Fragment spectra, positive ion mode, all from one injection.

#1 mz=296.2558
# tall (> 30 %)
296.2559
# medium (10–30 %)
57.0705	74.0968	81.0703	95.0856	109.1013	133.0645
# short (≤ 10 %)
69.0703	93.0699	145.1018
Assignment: Ion formula C16H35NNaO2+; adduct and structure open. Another ion of the same compound would help confirm this. Confidence 0.97. Retention 413 s.

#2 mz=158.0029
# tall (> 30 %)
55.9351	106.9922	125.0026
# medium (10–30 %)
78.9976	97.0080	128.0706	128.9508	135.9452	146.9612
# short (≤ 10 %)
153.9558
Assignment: No confident match or formula. Retention 417 s.

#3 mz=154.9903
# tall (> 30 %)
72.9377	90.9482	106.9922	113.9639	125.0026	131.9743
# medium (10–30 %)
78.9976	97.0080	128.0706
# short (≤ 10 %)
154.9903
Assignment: Probably not a sample metabolite as such: iron adduct ion, FeC4H7N2O+. Confidence 0.90. Retention 420 s.

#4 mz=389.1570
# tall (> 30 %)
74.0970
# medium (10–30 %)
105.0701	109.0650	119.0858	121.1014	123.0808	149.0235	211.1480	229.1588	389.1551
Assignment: Fragments with one fitting formula: 121.1014 C9H13+, 119.0858 C9H11+, 74.0970 C4H12N+. Retention 421 s.

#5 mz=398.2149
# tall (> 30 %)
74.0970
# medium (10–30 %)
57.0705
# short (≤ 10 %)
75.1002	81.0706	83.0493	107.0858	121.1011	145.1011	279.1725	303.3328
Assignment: Fragments with one fitting formula: 74.0970 C4H12N+. Tentative formulas, best first: C18H33NNaO7+, score 0.22; C24H32NO2S+, score 0.11. Retention 422 s.

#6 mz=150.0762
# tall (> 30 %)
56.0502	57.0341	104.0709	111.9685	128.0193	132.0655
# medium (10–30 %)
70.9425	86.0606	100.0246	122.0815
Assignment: Mass differences fit H2O to 132.0655, CO to 122.0815, CH2O2 to 104.0709, CH2O2 + H2O to 86.0606. C5H12NO4+; most likely C5H11NO4 as [M+H]+. No structure assigned. Some main peaks are unassigned, so the spectrum may be mixed. Retention 424 s.

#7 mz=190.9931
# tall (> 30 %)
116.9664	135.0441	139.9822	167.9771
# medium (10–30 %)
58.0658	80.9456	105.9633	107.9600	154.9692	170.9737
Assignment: Reads as inorganic or metal-containing ion. Confidence 0.80. Retention 424 s.

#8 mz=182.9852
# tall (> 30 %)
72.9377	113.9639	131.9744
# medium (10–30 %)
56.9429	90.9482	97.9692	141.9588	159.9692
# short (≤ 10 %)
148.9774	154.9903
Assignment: Reads as inorganic or metal-containing ion. Confidence 0.80. Retention 426 s.

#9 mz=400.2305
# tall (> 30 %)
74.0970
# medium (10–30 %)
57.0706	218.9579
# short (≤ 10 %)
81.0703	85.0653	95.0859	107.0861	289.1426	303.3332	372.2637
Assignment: Fragments with one fitting formula: 81.0703 C6H9+, 74.0970 C4H12N+. Tentative formulas, best first: C18H35NNaO7+, score 0.15; C24H34NO2S+, score 0.13. Retention 426 s.

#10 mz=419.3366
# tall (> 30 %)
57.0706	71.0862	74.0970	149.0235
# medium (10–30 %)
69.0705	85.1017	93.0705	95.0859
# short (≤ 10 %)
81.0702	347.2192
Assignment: Tentative composition C22H44N4NaO2+. Another ion of the same compound would help confirm this. Confidence 0.69. Retention 427 s.

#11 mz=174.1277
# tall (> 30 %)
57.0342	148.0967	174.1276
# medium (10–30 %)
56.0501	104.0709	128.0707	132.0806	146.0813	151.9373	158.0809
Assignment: Mass differences fit C3H6 to 132.0806. Tentative composition C12H16N+. Some main peaks are unassigned, so the spectrum may be mixed. Retention 430 s.

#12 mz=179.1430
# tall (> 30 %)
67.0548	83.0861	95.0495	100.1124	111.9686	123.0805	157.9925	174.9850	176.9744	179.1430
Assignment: Mass differences fit C4H8 to 123.0805. Ion formula C12H19O+; adduct and structure open. Retention 430 s.

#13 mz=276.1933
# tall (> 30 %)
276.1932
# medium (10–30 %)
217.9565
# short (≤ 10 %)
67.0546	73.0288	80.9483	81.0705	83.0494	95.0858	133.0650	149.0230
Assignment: Ion formula C15H27NNaO2+; adduct and structure open. Another ion of the same compound would help confirm this. Confidence 0.94. Retention 436 s.

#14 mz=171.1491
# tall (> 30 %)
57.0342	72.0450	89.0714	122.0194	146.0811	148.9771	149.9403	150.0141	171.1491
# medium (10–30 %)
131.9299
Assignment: C9H19N2O+; most likely C9H18N2O as [M+H]+. No structure assigned. Retention 439 s.

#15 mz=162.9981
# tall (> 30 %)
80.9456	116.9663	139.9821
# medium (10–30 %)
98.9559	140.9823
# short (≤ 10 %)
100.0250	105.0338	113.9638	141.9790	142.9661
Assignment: Reads as inorganic or metal-containing ion. Confidence 0.80. Retention 447 s.

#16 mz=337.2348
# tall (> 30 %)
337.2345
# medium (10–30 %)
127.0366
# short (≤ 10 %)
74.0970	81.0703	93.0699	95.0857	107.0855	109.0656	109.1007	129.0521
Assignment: Tentative composition C18H34NaO4+. Confidence 0.65. Retention 452 s.

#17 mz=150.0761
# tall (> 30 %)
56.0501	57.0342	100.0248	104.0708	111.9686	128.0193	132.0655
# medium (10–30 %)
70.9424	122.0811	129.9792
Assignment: Mass differences fit H2O to 132.0655, CO to 122.0811, CH2O2 to 104.0708. C5H12NO4+; most likely C5H11NO4 as [M+H]+. No structure assigned. Some main peaks are unassigned, so the spectrum may be mixed. Retention 454 s.

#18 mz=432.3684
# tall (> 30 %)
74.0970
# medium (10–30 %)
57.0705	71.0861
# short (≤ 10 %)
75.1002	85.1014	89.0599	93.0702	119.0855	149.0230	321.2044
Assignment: Tentative composition C24H50NO5+. Confidence 0.71. Retention 455 s.

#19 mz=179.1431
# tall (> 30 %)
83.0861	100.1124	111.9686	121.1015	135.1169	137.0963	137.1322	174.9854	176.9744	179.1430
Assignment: Mass differences fit C2H2O to 137.1322, C3H6 to 137.0963. C12H19O+; most likely C12H18O as [M+H]+. No structure assigned. Confidence 0.82. Retention 456 s.

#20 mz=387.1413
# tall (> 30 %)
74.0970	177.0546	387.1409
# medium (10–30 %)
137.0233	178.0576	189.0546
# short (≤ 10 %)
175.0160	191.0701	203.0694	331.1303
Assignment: Fragments with one fitting formula: 137.0233 C7H5O3+, 74.0970 C4H12N+. Retention 457 s.

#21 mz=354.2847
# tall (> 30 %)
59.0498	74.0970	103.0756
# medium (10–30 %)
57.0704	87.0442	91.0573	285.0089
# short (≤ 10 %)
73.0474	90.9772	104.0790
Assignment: Tentative composition C17H40NO6+. Class: Organooxygen compounds. Confidence 0.74. Retention 463 s.

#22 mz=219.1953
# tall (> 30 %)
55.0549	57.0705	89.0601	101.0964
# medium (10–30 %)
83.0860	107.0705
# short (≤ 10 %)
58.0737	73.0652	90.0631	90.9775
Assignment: [M+H]+ of C12H26O3; best candidate, uncertain: 1-[2-(2-butoxyethoxy)ethoxy]butane, CCCCOCCOCCOCCCC. Confidence 0.69. Retention 466 s.
Structure candidates for C12H26O3 [M+H]+, most likely first: 1-[2-(2-butoxyethoxy)ethoxy]butane, CCCCOCCOCCOCCCC 69%; not listed 31%

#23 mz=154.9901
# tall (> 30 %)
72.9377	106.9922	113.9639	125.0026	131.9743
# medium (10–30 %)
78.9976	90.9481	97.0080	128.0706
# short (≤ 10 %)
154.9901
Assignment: Probably not a sample metabolite as such: iron adduct ion, FeC4H7N2O+. Confidence 0.90. Retention 466 s.

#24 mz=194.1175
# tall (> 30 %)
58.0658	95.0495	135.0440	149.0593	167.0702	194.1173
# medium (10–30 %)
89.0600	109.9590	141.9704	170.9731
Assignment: Mass differences fit C2H7N to 149.0593, C3H9N to 135.0440. C11H16NO2+; most likely C11H15NO2 as [M+H]+. No structure assigned. Confidence 0.70. Retention 467 s.

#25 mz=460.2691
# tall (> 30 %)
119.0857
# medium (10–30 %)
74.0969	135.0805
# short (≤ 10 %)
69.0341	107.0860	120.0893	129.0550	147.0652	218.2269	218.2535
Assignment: Fragments with one fitting formula: 135.0805 C9H11O+, 119.0857 C9H11+, 74.0969 C4H12N+. Tentative formulas, best first: C26H38NO6+, score 0.77. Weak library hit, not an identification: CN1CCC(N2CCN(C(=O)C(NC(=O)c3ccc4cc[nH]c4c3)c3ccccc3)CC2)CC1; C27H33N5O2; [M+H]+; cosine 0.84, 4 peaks. Retention 470 s.

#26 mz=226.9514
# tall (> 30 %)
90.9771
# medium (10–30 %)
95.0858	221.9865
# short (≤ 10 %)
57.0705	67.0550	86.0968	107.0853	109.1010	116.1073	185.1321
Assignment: Probably not a sample metabolite as such: salt cluster ion, C3HO4F3Na3+. Confidence 0.97. Retention 472 s.

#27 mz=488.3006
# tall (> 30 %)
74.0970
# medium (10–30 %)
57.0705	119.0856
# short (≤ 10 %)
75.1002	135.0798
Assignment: Tentative composition C28H42NO6+. This scan alone may not settle the call. Confidence 0.81. Retention 473 s.

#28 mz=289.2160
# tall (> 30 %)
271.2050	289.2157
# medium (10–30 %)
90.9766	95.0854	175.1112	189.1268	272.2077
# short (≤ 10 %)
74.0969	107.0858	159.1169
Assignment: Ion formula C19H29O2+; adduct and structure open. Confidence 0.99. Retention 475 s.
Structure candidates, most likely first: C=CC1(C)CCC2C(C=CC3C(CO)CC(=O)CC32C)C1 as [M+H]+ 12%; Oxandrolone, CC12COC(=O)CC1CCC1C2CCC2(C)C1CCC2(C)O as [M+H-H2O]+ 4%; not listed 84%

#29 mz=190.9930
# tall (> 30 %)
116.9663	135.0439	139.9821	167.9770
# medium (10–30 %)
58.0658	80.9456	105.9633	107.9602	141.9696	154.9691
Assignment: Reads as inorganic or metal-containing ion. Confidence 0.80. Retention 478 s.

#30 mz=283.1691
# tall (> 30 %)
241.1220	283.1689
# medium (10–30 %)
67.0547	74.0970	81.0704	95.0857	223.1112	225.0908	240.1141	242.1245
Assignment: Mass differences fit C3H6 to 241.1220. Likely Miltirone, CC(C)C1=Cc2ccc3c(c2C(=O)C1=O)CCCC3(C)C or a close isomer (C19H22O2, [M+H]+). Confidence 0.80. Retention 480 s.
Structure candidates, most likely first: Miltirone, CC(C)C1=Cc2ccc3c(c2C(=O)C1=O)CCCC3(C)C as [M+H]+ 44%; CC1CCCC2(C)C1=C(O)C(=O)c1cc(C(C)C)c(O)cc12 as [M+H-H2O]+ 4%; not listed 52%

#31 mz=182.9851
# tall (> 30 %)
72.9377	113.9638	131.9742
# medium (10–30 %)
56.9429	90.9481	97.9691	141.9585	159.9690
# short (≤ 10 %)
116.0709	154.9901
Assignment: Reads as inorganic or metal-containing ion. Confidence 0.80. Retention 482 s.

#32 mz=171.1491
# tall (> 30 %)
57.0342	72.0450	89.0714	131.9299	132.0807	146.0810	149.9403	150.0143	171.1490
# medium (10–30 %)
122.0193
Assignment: C9H19N2O+; most likely C9H18N2O as [M+H]+. No structure assigned. Retention 483 s.

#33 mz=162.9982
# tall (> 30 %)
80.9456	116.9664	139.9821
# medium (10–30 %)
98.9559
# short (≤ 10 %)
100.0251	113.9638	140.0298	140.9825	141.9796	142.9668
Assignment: Reads as inorganic or metal-containing ion. Confidence 0.80. Retention 484 s.

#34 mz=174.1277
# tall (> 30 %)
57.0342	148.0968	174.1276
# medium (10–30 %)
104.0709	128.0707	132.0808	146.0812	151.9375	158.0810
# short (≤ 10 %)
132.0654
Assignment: Mass differences fit C3H6 to 132.0808. Tentative composition C12H16N+. Some main peaks are unassigned, so the spectrum may be mixed. Retention 484 s.

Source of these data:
Source given for the study: environmental samples
MS platform: Q Exactive HF
Study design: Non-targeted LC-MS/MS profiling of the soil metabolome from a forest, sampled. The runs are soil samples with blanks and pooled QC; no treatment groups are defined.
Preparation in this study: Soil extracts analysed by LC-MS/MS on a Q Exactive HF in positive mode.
Sample metadata: setting: forest; material: forest soil; method: positive mode LC-MS/MS, Q Exactive HF
Project: Tuebingen Forest Soil Meta-Metabolome
Tags: Soil, Meta-Metabolome
